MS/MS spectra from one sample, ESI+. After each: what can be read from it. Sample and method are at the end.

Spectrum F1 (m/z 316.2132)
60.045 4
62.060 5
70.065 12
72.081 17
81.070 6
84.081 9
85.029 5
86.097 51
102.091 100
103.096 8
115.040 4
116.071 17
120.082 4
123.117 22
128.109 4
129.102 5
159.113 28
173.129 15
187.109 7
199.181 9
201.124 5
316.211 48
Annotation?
Fragments with one fitting formula: 123.117 C9H15+, 116.071 C5H10NO2+, 86.097 C5H12N+, 85.029 C4H5O2+, 84.081 C5H10N+, 81.070 C6H9+, 72.081 C4H10N+, 70.065 C4H8N+. Commonly read as 86.097 (leucine or isoleucine immonium), though other structures fit. No confident formula. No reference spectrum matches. Eluted at 106 s.

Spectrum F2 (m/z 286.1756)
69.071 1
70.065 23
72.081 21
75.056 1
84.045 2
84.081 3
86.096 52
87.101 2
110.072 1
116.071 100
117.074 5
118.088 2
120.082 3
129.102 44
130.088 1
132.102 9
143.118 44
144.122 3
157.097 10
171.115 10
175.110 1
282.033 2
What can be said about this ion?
[M+H]+ of C13H23N3O4; a weak lead is Gly-Ile-Pro, CCC(C)C(NC(=O)CN)C(=O)N1CCCC1C(=O)O or something close to it. Likely class: Carboxylic acids and derivatives. (p = 0.51). Eluted at 105 s.
Assigned peaks: 70.065 C4H8N+; 72.081 C4H10N+; 86.096 C5H12N+; 116.071 C5H10NO2+; 129.102 C6H13N2O+; 132.102 C6H14NO2+; 143.118 C7H15N2O+; 157.097 C7H13N2O2+
Ranked candidates for C13H23N3O4 [M+H]+: Gly-Ile-Pro, CCC(C)C(NC(=O)CN)C(=O)N1CCCC1C(=O)O, p=0.51; Gly-Leu-Pro, CC(C)CC(NC(=O)CN)C(=O)N1CCCC1C(=O)O, p=0.07; none of these, p=0.42

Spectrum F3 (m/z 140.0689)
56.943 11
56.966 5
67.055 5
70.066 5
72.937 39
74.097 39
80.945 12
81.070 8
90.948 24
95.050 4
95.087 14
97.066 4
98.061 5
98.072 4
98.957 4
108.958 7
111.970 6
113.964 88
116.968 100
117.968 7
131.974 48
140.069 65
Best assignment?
Likely inorganic or metal-containing ion. A better scan would help confirm this. (p = 0.75). Eluted at 109 s.

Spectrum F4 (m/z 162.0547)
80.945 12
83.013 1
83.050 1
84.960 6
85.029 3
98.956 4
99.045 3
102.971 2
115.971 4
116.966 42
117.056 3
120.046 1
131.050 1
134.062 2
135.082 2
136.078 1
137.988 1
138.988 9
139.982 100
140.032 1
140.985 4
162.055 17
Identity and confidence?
Composition C9H8NO2+; not identified further. Much of the strong signal is not assigned to this ion. Eluted at 95 s.

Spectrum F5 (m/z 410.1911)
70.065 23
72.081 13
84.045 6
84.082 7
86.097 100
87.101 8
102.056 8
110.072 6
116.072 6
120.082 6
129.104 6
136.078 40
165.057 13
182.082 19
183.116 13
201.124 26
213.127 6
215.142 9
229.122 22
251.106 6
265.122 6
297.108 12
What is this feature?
[M+H]+ of C19H27N3O7; a weak lead is Ile-Asp-Tyr, CCC(C)C(N)C(=O)NC(CC(=O)O)C(=O)NC(Cc1ccc(O)cc1)C(=O)O or something close to it. (p = 0.52). Eluted at 110 s.
Assigned peaks: 70.065 C4H8N+; 72.081 C4H10N+; 84.045 C4H6NO+; 84.082 C5H10N+; 86.097 C5H12N+; 102.056 C4H8NO2+; 165.057 C12H7N+•; 182.082 C9H12NO3+; 183.116 C14H15+; 201.124 C9H17N2O3+; 213.127 C15H17O+; 215.142 C15H19O+; 229.122 C15H17O2+; 251.106 C17H15O2+; 265.122 C18H17O2+; 297.108 C13H17N2O6+
Ranked candidates for C19H27N3O7 [M+H]+: Ile-Asp-Tyr, CCC(C)C(N)C(=O)NC(CC(=O)O)C(=O)NC(Cc1ccc(O)cc1)C(=O)O, p=0.37; Leu-Asp-Tyr, CC(C)CC(N)C(=O)NC(CC(=O)O)C(=O)NC(Cc1ccc(O)cc1)C(=O)O, p=0.08; none of these, p=0.55

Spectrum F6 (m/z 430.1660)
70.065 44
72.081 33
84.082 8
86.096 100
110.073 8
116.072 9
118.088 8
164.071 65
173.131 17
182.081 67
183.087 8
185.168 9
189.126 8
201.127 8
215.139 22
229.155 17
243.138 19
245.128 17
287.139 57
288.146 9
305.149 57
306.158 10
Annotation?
Fragments with one fitting formula: 86.096 C5H12N+, 84.082 C5H10N+, 72.081 C4H10N+, 70.065 C4H8N+. Commonly read as 86.096 (leucine or isoleucine immonium), 70.065 (proline immonium), though other structures fit. No confident formula. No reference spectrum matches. Eluted at 104 s.

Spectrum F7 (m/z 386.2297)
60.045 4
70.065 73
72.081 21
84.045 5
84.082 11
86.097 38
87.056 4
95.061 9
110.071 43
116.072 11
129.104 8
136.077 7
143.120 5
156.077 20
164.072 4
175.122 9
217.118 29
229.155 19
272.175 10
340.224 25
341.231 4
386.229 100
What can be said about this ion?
Ion C18H32N3O6+, likely [M+H]+ of C18H31N3O6; structure open. (p = 0.85). Eluted at 97 s.
Assigned peaks: 60.045 C2H6NO+; 70.065 C4H8N+; 72.081 C4H10N+; 84.045 C4H6NO+; 84.082 C5H10N+; 86.097 C5H12N+; 87.056 C3H7N2O+; 95.061 C5H7N2+; 110.071 C5H8N3+; 156.077 C6H10N3O2+; 217.118 C9H17N2O4+; 229.155 C11H21N2O3+; 272.175 C16H22N3O+; 340.224 C17H30N3O4+ (loss of CH2O2); 386.229 C18H32N3O6+ precursor

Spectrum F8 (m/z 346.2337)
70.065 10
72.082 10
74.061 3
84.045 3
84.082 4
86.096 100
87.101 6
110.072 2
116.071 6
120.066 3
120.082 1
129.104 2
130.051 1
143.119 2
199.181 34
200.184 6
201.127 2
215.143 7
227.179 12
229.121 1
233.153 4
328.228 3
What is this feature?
[M+H]+ of C16H31N3O5; a weak lead is Leu-Leu-Thr, CC(C)CC(N)C(=O)NC(CC(C)C)C(=O)NC(C(=O)O)C(C)O or something close to it. (p = 0.51). Eluted at 93 s.
Assigned peaks: 70.065 C4H8N+; 72.082 C4H10N+; 86.096 C5H12N+; 116.071 C5H10NO2+; 199.181 C11H23N2O+; 215.143 C15H19O+; 233.153 C15H21O2+

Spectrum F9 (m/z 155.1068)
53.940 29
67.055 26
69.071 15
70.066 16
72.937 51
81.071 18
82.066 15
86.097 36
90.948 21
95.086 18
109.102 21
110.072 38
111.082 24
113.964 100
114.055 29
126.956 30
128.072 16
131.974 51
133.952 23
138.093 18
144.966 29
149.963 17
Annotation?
Precursor loses CH2O2 to 109.102, C2H4O2 to 95.086. Fragments with one fitting formula: 95.086 C7H11+, 86.097 C5H12N+, 82.066 C5H8N+, 81.071 C6H9+, 69.071 C5H9+, 67.055 C5H7+. Commonly read as 86.097 (leucine or isoleucine immonium), though other structures fit. No confident formula. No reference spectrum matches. Eluted at 95 s.

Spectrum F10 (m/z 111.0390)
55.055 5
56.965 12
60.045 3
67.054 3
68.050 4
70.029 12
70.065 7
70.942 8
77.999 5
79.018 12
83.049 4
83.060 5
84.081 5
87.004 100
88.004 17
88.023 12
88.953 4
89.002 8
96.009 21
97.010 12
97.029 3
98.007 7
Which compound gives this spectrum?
No confident formula. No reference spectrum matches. Eluted at 100 s.

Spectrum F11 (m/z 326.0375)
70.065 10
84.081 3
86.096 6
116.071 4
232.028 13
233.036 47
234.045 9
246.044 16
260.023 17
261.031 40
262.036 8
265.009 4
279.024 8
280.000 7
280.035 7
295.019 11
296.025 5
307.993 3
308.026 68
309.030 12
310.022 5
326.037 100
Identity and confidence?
Likely Urothion, CSc1c(C(O)CO)sc2nc3nc(N)[nH]c(=O)c3nc12 (C11H11N5O3S2, [M+H]+). (p = 0.77). Eluted at 95 s.
Assigned peaks: 70.065 C4H8N+; 232.028 C9H6N5OS+ (loss of C2H6O2S); 233.036 C9H7N5OS+•; 234.045 C9H8N5OS+ (loss of C2H4O2S); 246.044 C10H8N5OS+ (loss of CH4O2S); 260.023 C10H6N5O2S+ (loss of CH6OS); 261.031 C10H7N5O2S+•; 279.024 C10H9N5OS2+•; 295.019 C10H9N5O2S2+•; 308.026 C11H10N5O2S2+ (loss of H2O); 326.037 C11H12N5O3S2+ precursor
Ranked candidates for C11H11N5O3S2 [M+H]+: Urothion, CSc1c(C(O)CO)sc2nc3nc(N)[nH]c(=O)c3nc12, p=0.77; none of these, p=0.23

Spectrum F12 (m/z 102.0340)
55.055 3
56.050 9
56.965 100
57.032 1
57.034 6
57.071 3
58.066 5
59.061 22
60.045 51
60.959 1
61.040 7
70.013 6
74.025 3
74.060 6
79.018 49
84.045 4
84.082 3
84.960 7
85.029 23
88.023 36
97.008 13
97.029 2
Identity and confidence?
No confident formula. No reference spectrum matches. Eluted at 108 s.

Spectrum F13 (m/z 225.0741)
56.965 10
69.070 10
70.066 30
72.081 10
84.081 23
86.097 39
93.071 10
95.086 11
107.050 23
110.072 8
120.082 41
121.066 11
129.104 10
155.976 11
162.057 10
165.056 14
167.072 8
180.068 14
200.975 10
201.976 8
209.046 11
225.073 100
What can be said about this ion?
Fragments with one fitting formula: 95.086 C7H11+, 93.071 C7H9+, 72.081 C4H10N+, 70.066 C4H8N+, 69.070 C5H9+. Commonly read as 70.066 (proline immonium), though other structures fit. No confident formula. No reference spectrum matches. Eluted at 99 s.

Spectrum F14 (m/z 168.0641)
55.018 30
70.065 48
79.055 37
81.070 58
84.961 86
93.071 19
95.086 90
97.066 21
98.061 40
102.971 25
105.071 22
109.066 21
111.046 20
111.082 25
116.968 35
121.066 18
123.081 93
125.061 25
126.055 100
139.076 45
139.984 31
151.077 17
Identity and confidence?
Fragments with one fitting formula: 98.061 C5H8NO+, 97.066 C6H9O+, 81.070 C6H9+, 70.065 C4H8N+, 55.018 C3H3O+. Commonly read as 70.065 (proline immonium), though other structures fit. No confident formula. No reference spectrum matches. Eluted at 97 s.

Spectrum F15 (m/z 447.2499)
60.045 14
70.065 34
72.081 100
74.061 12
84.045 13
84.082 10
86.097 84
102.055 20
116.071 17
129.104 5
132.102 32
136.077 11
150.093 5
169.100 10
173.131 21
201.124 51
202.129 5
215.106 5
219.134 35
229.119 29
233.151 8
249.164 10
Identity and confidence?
Fragments with one fitting formula: 116.071 C5H10NO2+, 102.055 C4H8NO2+, 86.097 C5H12N+, 84.082 C5H10N+, 84.045 C4H6NO+, 74.061 C3H8NO+, 72.081 C4H10N+, 70.065 C4H8N+, 60.045 C2H6NO+. Commonly read as 86.097 (leucine or isoleucine immonium), 70.065 (proline immonium), though other structures fit. Candidate ion formulas, none certain: C24H35N2O6+ (83% of fragment height). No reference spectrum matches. Eluted at 106 s.

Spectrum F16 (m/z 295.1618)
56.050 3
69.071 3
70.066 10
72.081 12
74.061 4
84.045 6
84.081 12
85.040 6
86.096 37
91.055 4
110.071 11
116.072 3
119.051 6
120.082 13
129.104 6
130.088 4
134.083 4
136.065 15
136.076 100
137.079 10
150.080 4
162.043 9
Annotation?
Fragments with one fitting formula: 86.096 C5H12N+, 85.040 C3H5N2O+, 84.081 C5H10N+, 84.045 C4H6NO+, 72.081 C4H10N+, 70.066 C4H8N+. Commonly read as 86.096 (leucine or isoleucine immonium), though other structures fit. No confident formula. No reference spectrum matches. Eluted at 105 s.

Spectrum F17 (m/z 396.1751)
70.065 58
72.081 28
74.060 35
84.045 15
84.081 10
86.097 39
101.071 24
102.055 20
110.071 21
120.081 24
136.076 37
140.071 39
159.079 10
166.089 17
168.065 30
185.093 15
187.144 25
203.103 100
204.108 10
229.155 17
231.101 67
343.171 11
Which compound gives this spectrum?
[M+H]+ of C18H25N3O7; a weak lead is Thr-Glu-Phe, CC(O)C(N)C(=O)NC(CCC(=O)O)C(=O)NC(Cc1ccccc1)C(=O)O or something close to it. (p = 0.54). Eluted at 103 s.
Assigned peaks: 70.065 C4H8N+; 72.081 C4H10N+; 74.060 C3H8NO+; 84.045 C4H6NO+; 84.081 C5H10N+; 86.097 C5H12N+; 101.071 C4H9N2O+; 102.055 C4H8NO2+; 110.071 C5H8N3+; 120.081 C8H10N+; 136.076 C8H10NO+; 140.071 C7H10NO2+; 168.065 C8H10NO3+; 185.093 C8H13N2O3+; 187.144 C9H19N2O2+; 203.103 C8H15N2O4+; 229.155 C11H21N2O3+; 231.101 C14H15O3+
Ranked candidates for C18H25N3O7 [M+H]+: Thr-Glu-Phe, CC(O)C(N)C(=O)NC(CCC(=O)O)C(=O)NC(Cc1ccccc1)C(=O)O, p=0.54; Glu-Thr-Phe, CC(O)C(NC(=O)C(N)CCC(=O)O)C(=O)NC(Cc1ccccc1)C(=O)O, p=0.06; none of these, p=0.40

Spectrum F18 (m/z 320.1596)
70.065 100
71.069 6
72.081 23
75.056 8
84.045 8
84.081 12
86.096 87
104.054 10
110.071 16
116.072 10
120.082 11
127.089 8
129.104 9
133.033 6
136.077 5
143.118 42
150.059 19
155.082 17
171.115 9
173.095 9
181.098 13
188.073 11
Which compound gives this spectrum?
[M+H]+ of C16H21N3O4; a weak lead is Pro-Gly-Phe, O=C(CNC(=O)C1CCCN1)NC(Cc1ccccc1)C(=O)O or something close to it. A better scan would help confirm this. (p = 0.59). Eluted at 107 s.
Assigned peaks: 70.065 C4H8N+; 72.081 C4H10N+; 75.056 C2H7N2O+; 84.045 C4H6NO+; 84.081 C5H10N+; 86.096 C5H12N+; 110.071 C5H8N3+; 143.118 C7H15N2O+; 155.082 C7H11N2O2+; 181.098 C9H13N2O2+
Ranked candidates for C16H21N3O4 [M+H]+: Pro-Gly-Phe, O=C(CNC(=O)C1CCCN1)NC(Cc1ccccc1)C(=O)O, p=0.59; none of these, p=0.41

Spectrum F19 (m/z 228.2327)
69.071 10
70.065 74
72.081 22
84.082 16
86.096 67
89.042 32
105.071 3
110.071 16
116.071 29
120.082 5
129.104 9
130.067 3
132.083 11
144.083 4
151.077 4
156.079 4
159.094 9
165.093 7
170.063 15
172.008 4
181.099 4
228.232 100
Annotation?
Ion formula probably C14H30NO+. (p = 0.82). Eluted at 110 s.
Assigned peaks: 69.071 C5H9+; 70.065 C4H8N+; 72.081 C4H10N+; 84.082 C5H10N+; 86.096 C5H12N+; 228.232 C14H30NO+ precursor

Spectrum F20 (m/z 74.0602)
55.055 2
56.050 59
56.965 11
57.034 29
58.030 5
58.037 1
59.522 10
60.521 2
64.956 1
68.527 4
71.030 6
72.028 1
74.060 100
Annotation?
Ion C3H8NO+, likely [M+H]+ of C3H7NO; structure open. (p = 0.99). Eluted at 102 s.
Assigned peaks: 56.050 C3H6N+ (loss of H2O); 57.034 C3H5O+ (loss of NH3); 58.030 C2H4NO+ (loss of CH4); 74.060 C3H8NO+ precursor
Ranked candidates for C3H7NO [M+H]+: Aminoacetone, CC(=O)CN, p=0.27; Propanamide, CCC(N)=O, p=0.04; 3-Aminopropanal, NCCC=O, p=0.03; none of these, p=0.66

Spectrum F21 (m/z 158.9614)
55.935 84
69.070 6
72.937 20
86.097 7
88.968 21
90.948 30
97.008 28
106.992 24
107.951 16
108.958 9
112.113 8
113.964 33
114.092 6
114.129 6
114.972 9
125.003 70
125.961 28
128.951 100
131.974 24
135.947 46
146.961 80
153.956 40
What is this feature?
Likely inorganic or metal-containing ion. (p = 0.80). Eluted at 94 s.

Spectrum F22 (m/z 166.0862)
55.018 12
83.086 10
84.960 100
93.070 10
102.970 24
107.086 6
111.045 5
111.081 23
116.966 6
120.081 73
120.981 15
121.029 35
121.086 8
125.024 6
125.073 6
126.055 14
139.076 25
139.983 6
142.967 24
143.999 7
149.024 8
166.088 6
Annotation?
Composition C9H12NO2+; not identified further. May be an in-source fragment. (p = 0.99). Eluted at 102 s.
Assigned peaks: 55.018 C3H3O+; 83.086 C6H11+ (loss of C3HNO2); 93.070 C7H9+ (loss of C2H3NO2); 107.086 C8H11+ (loss of CHNO2); 111.081 C7H11O+ (loss of C2HNO); 120.081 C8H10N+ (loss of CH2O2); 121.029 C7H5O2+ (loss of C2H7N); 126.055 C6H8NO2+ (loss of C3H4); 139.076 C8H11O2+ (loss of HCN); 166.088 C9H12NO2+ precursor

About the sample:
Organism or sample type: Mus musculus
MS platform: Q-Exactive
Preparation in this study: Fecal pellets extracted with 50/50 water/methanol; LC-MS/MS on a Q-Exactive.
Cage: 1
Time: collection 16
Latitude and longitude as deposited: 32.84 N, 117.26 W
Dose: 8 weeks
Treatment: intermittent hypoxia (IHH)
Genotype: LDLR knockout
Material: feces
Setting: In chamber
Medium: high-fat diet
Extract: 50/50 water/methanol
Title: Mouse Fecal Metabolites
Tags: Mouse, Fecal, Feces
